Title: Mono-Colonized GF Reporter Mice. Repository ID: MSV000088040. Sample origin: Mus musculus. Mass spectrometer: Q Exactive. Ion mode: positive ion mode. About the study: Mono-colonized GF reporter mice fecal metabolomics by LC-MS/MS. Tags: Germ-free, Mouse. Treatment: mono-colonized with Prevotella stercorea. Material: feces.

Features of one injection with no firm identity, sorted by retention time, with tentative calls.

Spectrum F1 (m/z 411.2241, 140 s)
70.0655/244 = C4H8N+,
72.0811/99 = C4H10N+,
84.0809/108 = C5H10N+,
86.0967/178 = C5H12N+,
116.0707/104 = C5H10NO2+,
120.0809/999 = C8H10N+,
121.0843/56,
169.0975/43 = C8H13N2O2+,
169.1337/42 = C9H17N2O+,
197.1290/73 = C10H17N2O2+,
201.1238/85 = C9H17N2O3+,
204.1380/36,
219.1134/49 = C12H15N2O2+,
232.1330/61 = C14H18NO2+,
250.1437/102 = C14H20NO3+,
253.1183/124 = C12H17N2O4+,
261.1236/48 = C14H17N2O3+,
266.8235/37
Assignment: Ion formula probably C19H31N4O6+.

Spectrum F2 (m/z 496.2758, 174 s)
70.0655/123 = C4H8N+,
72.0812/65 = C4H10N+,
86.0966/117 = C5H12N+,
91.8884/91,
126.0222/999 = C2H8NO3S+,
133.1016/67 = C10H13+,
145.0286/78 = C9H5O2+,
145.1015/116 = C11H13+,
147.1169/69 = C11H15+,
159.1169/107 = C12H15+,
177.0548/275 = C10H9O3+,
208.0642/74 = C7H14NO4S+,
234.1127/163 = C13H16NO3+,
335.2379/65 = C24H31O+,
353.2473/102 = C24H33O2+,
378.6511/73,
460.2506/73 = C26H38NO4S+ (2 H2O lost),
467.8759/58
Assignment: Ion formula probably C26H42NO6S+. This scan alone may not settle the call.

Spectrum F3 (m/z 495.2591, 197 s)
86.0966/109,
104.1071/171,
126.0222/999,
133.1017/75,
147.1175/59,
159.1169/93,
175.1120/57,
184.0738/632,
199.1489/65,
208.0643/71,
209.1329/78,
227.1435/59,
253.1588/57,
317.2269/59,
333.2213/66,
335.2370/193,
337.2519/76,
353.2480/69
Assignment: By mass alone: 159.1169 C12H15+, 147.1175 C11H15+, 133.1017 C10H13+, 104.1071 C5H14NO+, 86.0966 C5H12N+. No confident formula. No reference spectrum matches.

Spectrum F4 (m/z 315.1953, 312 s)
64.9779/61,
67.0547/48 = C5H7+,
80.9480/63,
82.9452/58,
90.9765/69,
91.8887/139,
91.8915/59,
141.1277/57 = C9H17O+,
167.8935/44,
171.0803/55 = C12H11O+,
187.1122/999 = C13H15O+,
188.1157/160,
199.1124/56 = C14H15O+,
201.0697/49,
213.1276/64 = C15H17O+,
269.1902/89 = C19H25O+ (CH2O2 lost),
291.3352/51,
315.1954/574 = precursor
Assignment: Likely CC(C)c1ccc2c(c1)C(=O)CC1C(C)(C(=O)O)CCCC21C or a close isomer (C20H26O3, [M+H]+).
Structure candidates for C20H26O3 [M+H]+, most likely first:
0.44 CC(C)c1ccc2c(c1)C(=O)CC1C(C)(C(=O)O)CCCC21C
0.56 something else

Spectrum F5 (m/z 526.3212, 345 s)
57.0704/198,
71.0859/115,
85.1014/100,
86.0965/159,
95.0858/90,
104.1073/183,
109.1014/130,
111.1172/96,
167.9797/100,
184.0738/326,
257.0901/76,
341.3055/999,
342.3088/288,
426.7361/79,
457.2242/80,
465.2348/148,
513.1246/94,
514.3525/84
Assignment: By mass alone: 111.1172 C8H15+, 109.1014 C8H13+, 104.1073 C5H14NO+, 95.0858 C7H11+, 86.0965 C5H12N+, 85.1014 C6H13+, 71.0859 C5H11+, 57.0704 C4H9+. No confident formula. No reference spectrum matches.
